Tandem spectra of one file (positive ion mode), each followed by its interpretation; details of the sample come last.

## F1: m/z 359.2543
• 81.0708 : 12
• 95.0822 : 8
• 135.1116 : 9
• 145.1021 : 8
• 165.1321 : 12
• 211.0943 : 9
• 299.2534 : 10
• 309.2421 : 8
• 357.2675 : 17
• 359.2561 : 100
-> Best ion formula, uncertain: C21H36NaO3+. Another ion of the same compound would help confirm this. Retention 6.6 min.

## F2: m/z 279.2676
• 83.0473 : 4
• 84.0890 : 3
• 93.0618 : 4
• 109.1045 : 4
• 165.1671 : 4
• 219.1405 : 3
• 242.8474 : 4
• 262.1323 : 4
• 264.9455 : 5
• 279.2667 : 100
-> Ion formula C19H35O+; adduct and structure open. This scan alone may not settle the call. Retention 7.6 min.

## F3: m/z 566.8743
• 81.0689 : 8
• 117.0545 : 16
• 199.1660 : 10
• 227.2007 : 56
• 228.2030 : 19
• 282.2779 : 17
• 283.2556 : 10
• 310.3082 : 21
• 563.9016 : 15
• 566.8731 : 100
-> Small ions: 117.0545 C5H9O3+, 81.0689 C6H9+. Formula: undetermined. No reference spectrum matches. Retention 8.7 min.

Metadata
Species: Homo sapiens
MS platform: maXis impact HD
Preparation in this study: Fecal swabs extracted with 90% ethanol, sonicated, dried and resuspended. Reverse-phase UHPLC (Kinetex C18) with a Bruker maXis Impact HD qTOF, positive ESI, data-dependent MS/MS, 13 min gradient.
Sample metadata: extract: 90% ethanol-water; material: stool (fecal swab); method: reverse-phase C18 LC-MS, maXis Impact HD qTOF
Data set: American Gut Phase 1 - Metabolomics
Keywords: human, stool, fecal, metabolome
